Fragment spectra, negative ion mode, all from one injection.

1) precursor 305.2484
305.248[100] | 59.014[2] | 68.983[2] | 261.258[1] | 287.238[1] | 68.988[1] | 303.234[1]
Losses from the precursor: H2O to 287.238, CO2 to 261.258. C20H33O2-; most likely C20H34O2 as [M-H]-. No structure assigned. CE 27.5.

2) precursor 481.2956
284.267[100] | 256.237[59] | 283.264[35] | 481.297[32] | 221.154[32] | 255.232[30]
Tentative composition C30H41O5-. Some main peaks are unassigned, so the spectrum may be mixed. CE 27.5.

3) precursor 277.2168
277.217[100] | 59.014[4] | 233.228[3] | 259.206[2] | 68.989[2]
Losses from the precursor: H2O to 259.206, CO2 to 233.228. C18H29O2-; most likely C18H30O2 as [M-H]-. No structure assigned. Class: Fatty Acyls. CE 27.5.

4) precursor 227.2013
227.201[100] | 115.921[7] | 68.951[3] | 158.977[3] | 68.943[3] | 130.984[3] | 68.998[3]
C14H27O2-; most likely C14H28O2 as [M-H]-. No structure assigned. CE 27.5.

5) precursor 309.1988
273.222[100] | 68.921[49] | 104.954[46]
Losses from the precursor: HCl to 273.222. Tentative composition C19H30ClO-. CE 27.5.

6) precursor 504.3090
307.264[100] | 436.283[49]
Likely the lipid LPE 20:2 (C25H48NO7P, [M-H]-). A better scan would help confirm this. CE 27.5.

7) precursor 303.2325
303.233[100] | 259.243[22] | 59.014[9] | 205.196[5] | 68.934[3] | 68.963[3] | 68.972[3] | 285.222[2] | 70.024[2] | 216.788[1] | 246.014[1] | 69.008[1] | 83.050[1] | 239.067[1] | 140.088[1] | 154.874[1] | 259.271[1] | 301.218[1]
Losses from the precursor: H2O to 285.222, CO2 to 259.243. Candidate ion formulas, none certain: C20H31O2- 0.90. If right, neutral C20H32O2, [M-H]-. CE 27.5.

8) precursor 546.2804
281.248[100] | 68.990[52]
Likely the lipid LPE 18:1 (C23H46NO7P, [M-H+HCOONa]-). This ion alone may not settle the call. CE 27.5.

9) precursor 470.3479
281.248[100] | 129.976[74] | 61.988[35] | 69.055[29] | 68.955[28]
Tentative composition C26H48NO6-. CE 27.5.

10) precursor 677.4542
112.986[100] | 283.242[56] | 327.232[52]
Ion formula C44H62NaO4-; adduct and structure open. This ion alone may not settle the call. CE 27.5.

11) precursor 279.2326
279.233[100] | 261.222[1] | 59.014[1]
Losses from the precursor: H2O to 261.222. Likely the lipid FA 18:2 (C18H32O2, [M-H]-). CE 27.5.

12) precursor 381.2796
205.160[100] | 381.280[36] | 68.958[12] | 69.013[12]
C26H37O2-; most likely C26H38O2 as [M-H]-. No structure assigned. CE 27.5.

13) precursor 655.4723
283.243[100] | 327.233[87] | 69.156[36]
Ion formula C44H63O4-; adduct and structure open. Class: Fatty Acyls. CE 27.5.

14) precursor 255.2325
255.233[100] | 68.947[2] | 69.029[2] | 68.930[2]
Tentative composition C16H31O2-. CE 27.5.

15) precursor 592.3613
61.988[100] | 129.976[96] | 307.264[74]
Tentative composition C29H55NO9P-. CE 27.5.

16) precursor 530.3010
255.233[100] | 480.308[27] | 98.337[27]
Likely the lipid LPC 16:0 (C24H50NO7P, [M+Cl]-). CE 27.5.

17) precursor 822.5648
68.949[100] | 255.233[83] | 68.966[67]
Tentative composition C46H81NO9P-. Some main peaks are unassigned, so the spectrum may be mixed. CE 27.5.

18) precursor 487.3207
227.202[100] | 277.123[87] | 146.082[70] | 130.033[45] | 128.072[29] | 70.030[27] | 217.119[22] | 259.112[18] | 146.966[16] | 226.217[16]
Candidate ion formulas, none certain: C25H47N2O5S- 0.86. If right, neutral C25H48N2O5S, [M-H]-. CE 27.5.

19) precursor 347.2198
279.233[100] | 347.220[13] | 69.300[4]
Likely the lipid FA 18:2 (C18H32O2, [M-H+HCOONa]-). This ion alone may not settle the call. CE 27.5.

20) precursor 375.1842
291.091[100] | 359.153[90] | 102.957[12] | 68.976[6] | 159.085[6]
Candidate ion formulas, none certain: C18H31O6S- 0.42; C20H28N2O3P- 0.40; C21H28ClN2O2- 0.10. CE 27.5.

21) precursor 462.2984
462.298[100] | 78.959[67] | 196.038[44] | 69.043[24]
Tentative composition C23H45NO6P-. CE 27.5.
Possible structures for C23H46NO6P [M-H]- (probability): CCCCCCCCCCCCCCCCCC=CC(=O)NCC(O)COP(=O)(O)O (0.09); other (0.91)

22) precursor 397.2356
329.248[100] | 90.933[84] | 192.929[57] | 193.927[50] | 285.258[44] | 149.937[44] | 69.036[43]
Ion formula C23H34NaO4-; adduct and structure open. This ion alone may not settle the call. Some main peaks are unassigned, so the spectrum may be mixed. CE 27.5.

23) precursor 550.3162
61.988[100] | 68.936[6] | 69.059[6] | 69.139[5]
Tentative composition C26H49NO9P-. This ion alone may not settle the call. CE 27.5.

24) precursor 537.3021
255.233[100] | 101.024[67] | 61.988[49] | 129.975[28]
Tentative composition C25H47NO9P-. What was isolated is the M+1 isotope of that ion. CE 27.5.

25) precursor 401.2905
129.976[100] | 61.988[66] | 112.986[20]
Tentative composition C22H41O6-. Some main peaks are unassigned, so the spectrum may be mixed. CE 27.5.
